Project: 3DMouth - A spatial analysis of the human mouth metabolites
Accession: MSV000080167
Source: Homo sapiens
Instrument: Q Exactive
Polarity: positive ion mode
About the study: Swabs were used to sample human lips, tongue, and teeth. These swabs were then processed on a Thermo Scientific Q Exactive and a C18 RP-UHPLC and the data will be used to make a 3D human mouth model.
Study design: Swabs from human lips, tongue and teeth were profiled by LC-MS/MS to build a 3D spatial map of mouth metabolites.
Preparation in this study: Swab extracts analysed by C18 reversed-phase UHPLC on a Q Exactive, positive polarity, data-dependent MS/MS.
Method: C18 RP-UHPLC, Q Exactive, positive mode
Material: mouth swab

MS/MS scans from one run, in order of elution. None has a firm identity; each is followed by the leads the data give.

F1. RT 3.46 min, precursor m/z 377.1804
261.1331|10 "C12H21O6+ loss of C5H8O3"
218.1102|5
217.1069|45 "C10H17O5+ loss of C7H12O4"
199.0965|4 "C10H15O4+ loss of C7H14O5"
173.0807|36 "C8H13O4+"
161.0808|6 "C7H13O4+"
155.0702|49
129.0547|6 "C6H9O3+"
111.0443|20 "C6H7O2+"
101.0601|30 "C5H9O2+"
100.0477|6
99.0444|100 "C5H7O2+"
89.0602|7 "C4H9O2+"
83.0497|5 "C5H7O+"
Interpretation: Tentative composition C17H29O9+. This ion alone may not settle the call.

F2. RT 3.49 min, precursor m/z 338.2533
338.2533|67 "C16H36NO6+ precursor"
193.0969|12
149.0710|9
148.1048|7
147.1015|73 "C7H15O3+ loss of C9H21NO3"
129.0911|30 "C7H13O2+"
114.0925|2
104.0801|6
103.0757|100 "C5H11O2+"
89.0602|7 "C4H9O2+"
Interpretation: Tentative composition C16H36NO6+.

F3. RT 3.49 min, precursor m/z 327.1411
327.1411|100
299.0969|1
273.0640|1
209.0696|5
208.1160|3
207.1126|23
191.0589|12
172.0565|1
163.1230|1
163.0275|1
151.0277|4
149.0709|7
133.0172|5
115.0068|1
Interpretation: Likely calcium adduct ion: CaC14H27N2O2S+.

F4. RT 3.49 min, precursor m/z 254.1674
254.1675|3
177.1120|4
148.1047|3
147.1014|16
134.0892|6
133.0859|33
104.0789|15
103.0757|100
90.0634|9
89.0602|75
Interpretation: [M+H]+ of C11H24O6; best candidate, uncertain: 2,5,8,11,14-Pentaoxahexadecan-16-ol, COCCOCCOCCOCCOCCO. What was isolated is the M+1 isotope of that ion.

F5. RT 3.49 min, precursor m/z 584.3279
584.3365|8
477.2315|10
434.2104|10
433.2061|66
389.1796|10
323.1703|8 "C14H27O8+"
261.1331|30 "C12H21O6+"
218.1103|7
217.1069|100 "C10H17O5+"
173.0808|46 "C8H13O4+"
155.0701|80
129.0546|7 "C6H9O3+"
111.0443|18 "C6H7O2+"
83.0504|5 "C5H7O+"
Interpretation: Ion C26H50NO13+, likely [M+NH4]+ of C26H46O13; structure open.
Ranked candidates for C26H46O13 [M+NH4]+: CCOCCOCCOC(=O)CCCCC(=O)OCCOCCOC(=O)CCCCC(=O)OCCOCCO (in silico) 0.12 | something else 0.88

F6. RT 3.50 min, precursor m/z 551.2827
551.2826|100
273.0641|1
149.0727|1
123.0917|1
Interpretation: Ion formula C24H48KO11+; adduct and structure open. This ion alone may not settle the call.

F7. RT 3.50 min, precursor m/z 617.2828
513.2341|7 "C26H33N4O7+ loss of C4H8O3"
365.1705|9
259.1073|9
255.1335|10 "C12H19N2O4+"
252.1056|16
251.1023|100 "C12H15N2O4+"
233.1282|8 "C13H17N2O2+"
217.1068|16
193.0969|11 "C10H13N2O2+"
193.0606|29 "C9H9N2O3+"
175.0502|15 "C9H7N2O2+"
155.0701|13
149.0709|36 "C8H9N2O+"
123.0918|40 "C7H11N2+"
Interpretation: Tentative composition C30H41N4O10+.

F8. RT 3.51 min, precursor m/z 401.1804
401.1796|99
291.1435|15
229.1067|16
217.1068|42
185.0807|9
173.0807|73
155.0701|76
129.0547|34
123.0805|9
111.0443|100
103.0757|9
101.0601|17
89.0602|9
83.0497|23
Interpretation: Likely magnesium adduct ion: MgC13H33N2O8S+.

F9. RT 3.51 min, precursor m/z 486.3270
486.3269|16 "C22H48NO10+ precursor"
177.1120|5 "C8H17O4+"
173.1171|12 "C9H17O3+"
148.1050|3
147.1014|36 "C7H15O3+"
133.0859|16 "C6H13O3+"
130.0940|2
129.0910|28 "C7H13O2+"
117.0911|8 "C6H13O2+"
104.0790|6
103.0757|100 "C5H11O2+"
89.0602|26 "C4H9O2+"
87.0445|41 "C4H7O2+"
85.0653|21 "C5H9O+"
Interpretation: [M+NH4]+ of C22H44O10; best candidate, uncertain: C=CCOCCOCCOCCOCCOCCOCCOCCOCCOCCOC. Class: Organooxygen compounds.
Ranked candidates for C22H44O10 [M+NH4]+: C=CCOCCOCCOCCOCCOCCOCCOCCOCCOCCOC 0.61 | something else 0.39

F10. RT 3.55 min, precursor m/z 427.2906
323.1135|15
281.1131|9
251.1024|11
219.0762|46
193.0970|27
149.0709|47
147.1014|21 "C7H15O3+"
133.0859|13 "C6H13O3+"
131.1067|26 "C7H15O2+"
117.0912|10 "C6H13O2+"
107.0706|17 "C4H11O3+"
103.0757|100 "C5H11O2+"
89.0602|87 "C4H9O2+"
87.0809|26 "C5H11O+"
Interpretation: Tentative composition C20H43O9+.

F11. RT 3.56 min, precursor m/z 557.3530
217.1071|5 "C10H17O5+"
177.1120|3
173.1170|7 "C9H17O3+"
173.0819|2
155.0701|4
147.1014|25 "C7H15O3+"
133.0859|14 "C6H13O3+"
129.0910|25 "C7H13O2+"
117.0911|10 "C6H13O2+"
104.0789|6
103.0757|100 "C5H11O2+"
89.0602|29 "C4H9O2+"
87.0445|51 "C4H7O2+"
85.0653|25 "C5H9O+"
Interpretation: [M+H]+ of C26H52O12; best candidate, uncertain: C=CCOCCOCCOCCOCCOCCOCCOCCOCCOCCOCCOCCOC. Class: Organooxygen compounds.
Ranked candidates for C26H52O12 [M+H]+: C=CCOCCOCCOCCOCCOCCOCCOCCOCCOCCOCCOCCOC 0.61 | COCCOCCOCCOCCOCCOCCOCCOCCOCCOCCOC1CCCCO1 0.06 | C=COCCCOCCOCCOCCOCCOCCOCCOCCOCCOCCOCCOC 0.03 | something else 0.30

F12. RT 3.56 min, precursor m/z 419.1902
402.1830|17
401.1802|63 "C19H29O9+ loss of H2O"
229.1069|16 "C11H17O5+ loss of C8H14O5"
217.1068|69 "C10H17O5+"
185.0806|73 "C9H13O4+"
173.0807|92 "C8H13O4+"
155.0701|100
147.0652|13 "C6H11O4+"
129.0546|52 "C6H9O3+"
111.0443|96 "C6H7O2+"
103.0757|26 "C5H11O2+"
101.0600|26 "C5H9O2+"
89.0601|24 "C4H9O2+"
83.0496|26 "C5H7O+"
Interpretation: Ion C19H31O10+, likely [M+H]+ of C19H30O10; structure open.

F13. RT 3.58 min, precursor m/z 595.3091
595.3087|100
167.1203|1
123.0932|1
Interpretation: Ion formula C26H52KO12+; adduct and structure open. This ion alone may not settle the call.

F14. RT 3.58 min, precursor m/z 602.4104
602.4106|53 "C28H60NO12+ precursor"
219.0763|18
217.1070|19 "C10H17O5+"
173.1171|12 "C9H17O3+"
155.0701|13
147.1015|30 "C7H15O3+"
133.0859|19 "C6H13O3+"
129.0911|29 "C7H13O2+"
117.0912|11 "C6H13O2+"
107.0704|8 "C4H11O3+"
103.0757|100 "C5H11O2+"
89.0602|35 "C4H9O2+"
87.0445|49 "C4H7O2+"
85.0653|25 "C5H9O+"
Interpretation: Tentative composition C28H60NO12+.
Ranked candidates for C28H56O12 [M+NH4]+: C=CCOCCOCCOCCOCCOCCOCCOCCOCCOCCOCCOCCOC(C)C 0.11 | something else 0.89

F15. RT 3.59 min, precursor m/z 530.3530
530.3562|16 "C24H52NO11+ precursor"
173.1170|12 "C9H17O3+"
158.1173|8 "C8H16NO2+"
149.0706|8
147.1014|35 "C7H15O3+"
133.0859|17 "C6H13O3+"
131.1067|5 "C7H15O2+"
129.0910|26 "C7H13O2+"
117.0911|9 "C6H13O2+"
114.0915|6
103.0757|100 "C5H11O2+"
89.0602|33 "C4H9O2+"
87.0445|38 "C4H7O2+"
85.0653|19 "C5H9O+"
Interpretation: [M+NH4]+ of C24H48O11; best candidate, uncertain: C=CCOCCOCCOCCOCCOCCOCCOCCOCCOCCOCCOC.
Ranked candidates for C24H48O11 [M+NH4]+: C=CCOCCOCCOCCOCCOCCOCCOCCOCCOCCOCCOC 0.51 | C=COCCCOCCOCCOCCOCCOCCOCCOCCOCCOCCOC 0.03 | something else 0.46

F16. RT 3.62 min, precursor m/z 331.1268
331.1259|100 "C15H20N2NaO5+ precursor"
287.1360|4 "C14H20N2NaO3+ loss of CO2"
227.1148|10 "C12H16N2NaO+ loss of C3H4O4"
217.1073|4
205.1018|4
193.0970|13
175.0864|8
173.0806|5
155.0701|13
149.0708|19 "C8H9N2O+ loss of C7H11NaO4"
129.0547|3 "C6H9O3+"
111.0443|5 "C6H7O2+"
103.0756|4 "C5H11O2+"
89.0602|4 "C4H9O2+"
Interpretation: Tentative composition C15H20N2NaO5+.

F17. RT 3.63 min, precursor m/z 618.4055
618.4049|18 "C28H60NO13+ precursor"
251.1024|3
177.1118|5 "C8H17O4+"
173.1171|16 "C9H17O3+"
148.1048|3
147.1014|36 "C7H15O3+"
133.0859|19 "C6H13O3+"
129.0910|32 "C7H13O2+"
117.0911|13 "C6H13O2+"
104.0790|6
103.0757|100 "C5H11O2+"
89.0602|26 "C4H9O2+"
87.0445|49 "C4H7O2+"
85.0653|24 "C5H9O+"
Interpretation: [M+NH4]+ of C28H56O13; best candidate, uncertain: C=CCOCCOCCOCCOCCOCCOCCOCCOCCOCCOCCOCCOCCOC.
Ranked candidates for C28H56O13 [M+NH4]+: C=CCOCCOCCOCCOCCOCCOCCOCCOCCOCCOCCOCCOCCOC 0.58 | COCCOCCOCCOCCOCCOCCOCCOCCOCCOCCOCCOC1CCCCO1 0.05 | C=COCCCOCCOCCOCCOCCOCCOCCOCCOCCOCCOCCOCCOC 0.03 | something else 0.34

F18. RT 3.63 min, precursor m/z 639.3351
639.3348|100 "C28H56KO13+ precursor"
331.1253|1 "C11H23O11+"
158.1176|1
Interpretation: [M+K]+ of C28H56O13; best candidate, uncertain: C=CCOCCOCCOCCOCCOCCOCCOCCOCCOCCOCCOCCOCCOC. Class: Organooxygen compounds. This ion alone may not settle the call.

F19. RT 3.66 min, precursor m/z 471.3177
220.0798|9
219.0762|20
217.1071|11 "C10H17O5+"
193.0969|17
177.1118|9 "C8H17O4+"
155.0701|17
149.0709|13
147.1014|23 "C7H15O3+"
133.0859|31 "C6H13O3+"
131.1067|20 "C7H15O2+"
114.0916|9
103.0757|100 "C5H11O2+"
89.0602|95 "C4H9O2+"
87.0809|18 "C5H11O+"
Interpretation: Tentative composition C22H47O10+. This ion alone may not settle the call.

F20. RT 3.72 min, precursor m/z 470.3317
470.3321|54 "C22H48NO9+ precursor"
276.0696|2
219.0760|2
217.1067|3
155.0700|3
149.0713|3
147.1015|35 "C7H15O3+"
133.0860|5 "C6H13O3+"
131.1067|2
117.0911|5 "C6H13O2+"
104.0790|4
103.0757|100 "C5H11O2+"
89.0602|11 "C4H9O2+"
87.0445|5 "C4H7O2+"
Interpretation: Tentative composition C22H48NO9+. This ion alone may not settle the call.

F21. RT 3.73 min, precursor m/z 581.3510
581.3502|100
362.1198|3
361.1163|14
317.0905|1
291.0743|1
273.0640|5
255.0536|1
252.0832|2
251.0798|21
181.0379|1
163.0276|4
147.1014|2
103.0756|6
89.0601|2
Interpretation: Ion formula C26H54NaO12+; adduct and structure open. This ion alone may not settle the call.

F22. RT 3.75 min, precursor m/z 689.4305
217.1068|3
177.1121|4
173.1171|10 "C9H17O3+"
155.0703|6
147.1014|29 "C7H15O3+"
133.0859|19 "C6H13O3+"
129.0911|27 "C7H13O2+"
117.0912|16 "C6H13O2+"
104.0790|6
103.0757|100 "C5H11O2+"
89.0602|35 "C4H9O2+"
88.0479|3
87.0445|57 "C4H7O2+"
85.0653|27 "C5H9O+"
Interpretation: Tentative composition C32H65O15+.

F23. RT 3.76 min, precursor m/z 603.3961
195.0501|3
177.1118|5 "C8H17O4+"
175.1326|7 "C9H19O3+"
147.1014|24 "C7H15O3+"
133.0859|16 "C6H13O3+"
132.1101|2
131.1066|28 "C7H15O2+"
117.0911|13 "C6H13O2+"
104.0789|5
103.0757|100 "C5H11O2+"
90.0634|3
89.0602|74 "C4H9O2+"
87.0809|24 "C5H11O+"
87.0445|7 "C4H7O2+"
Interpretation: Tentative composition C28H59O13+. Class: Organooxygen compounds.

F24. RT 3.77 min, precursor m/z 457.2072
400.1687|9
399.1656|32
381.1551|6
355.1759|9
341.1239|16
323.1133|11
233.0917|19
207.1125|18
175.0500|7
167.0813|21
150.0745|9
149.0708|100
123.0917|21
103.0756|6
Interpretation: Tentative composition C20H34NaO10+. This ion alone may not settle the call. Some main peaks are unassigned, so the spectrum may be mixed.

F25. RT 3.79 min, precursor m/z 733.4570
177.1148|3
173.1198|8
148.1069|3
147.1034|28 "C7H15O3+"
133.0876|20 "C6H13O3+"
131.0720|4
129.0910|27 "C7H13O2+"
117.0913|17 "C6H13O2+"
113.0613|3
104.0803|5
103.0757|100 "C5H11O2+"
89.0602|32 "C4H9O2+"
87.0446|53 "C4H7O2+"
85.0653|26 "C5H9O+"
Interpretation: Tentative composition C34H69O16+.
Ranked candidates for C34H68O16 [M+H]+: C=CCOCCOCCOCCOCCOCCOCCOCCOCCOCCOCCOCCOCCOCCOCCOCCOC 0.31 | COCCOCCOCCOCCOCCOCCOCCOCCOCCOCCOCCOCCOCCOCCOC1CCCCO1 (in silico) 0.03 | something else 0.66

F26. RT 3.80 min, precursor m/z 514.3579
514.3580|55 "C24H52NO10+ precursor"
497.2122|13
281.1127|21
261.1328|13 "C12H21O6+"
220.0795|8
219.0761|54
217.1068|48 "C10H17O5+"
173.0807|22 "C8H13O4+"
155.0701|31
147.1014|32 "C7H15O3+"
111.0443|10 "C6H7O2+"
107.0705|14 "C4H11O3+"
103.0757|100 "C5H11O2+"
89.0602|17 "C4H9O2+"
Interpretation: Tentative composition C24H52NO10+. This ion alone may not settle the call.

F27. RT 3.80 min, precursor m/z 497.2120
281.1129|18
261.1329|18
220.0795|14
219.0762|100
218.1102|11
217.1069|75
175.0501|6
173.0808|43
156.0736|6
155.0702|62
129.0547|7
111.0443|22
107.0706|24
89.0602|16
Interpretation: Likely magnesium adduct ion: MgC17H37N4O9S+.

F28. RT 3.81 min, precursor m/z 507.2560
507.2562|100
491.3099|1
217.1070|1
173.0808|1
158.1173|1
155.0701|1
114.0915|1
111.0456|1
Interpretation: Ion formula C22H44KO10+; adduct and structure open. This ion alone may not settle the call.

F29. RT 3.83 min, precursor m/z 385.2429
209.1378|4
177.1119|9 "C8H17O4+"
173.0811|3
155.0699|7
149.0709|6
147.1015|23 "C7H15O3+"
134.0891|4
133.0859|44 "C6H13O3+"
123.0916|7
104.0790|6
103.0757|100 "C5H11O2+"
90.0634|4
89.0602|80 "C4H9O2+"
87.0445|6 "C4H7O2+"
Interpretation: [M+H]+ of C17H36O9; best candidate, uncertain: COCCOCCOCCOCCOCCOCCOCCOCCO. Class: Organooxygen compounds.
Ranked candidates for C17H36O9 [M+H]+: COCCOCCOCCOCCOCCOCCOCCOCCO 0.53 | something else 0.47
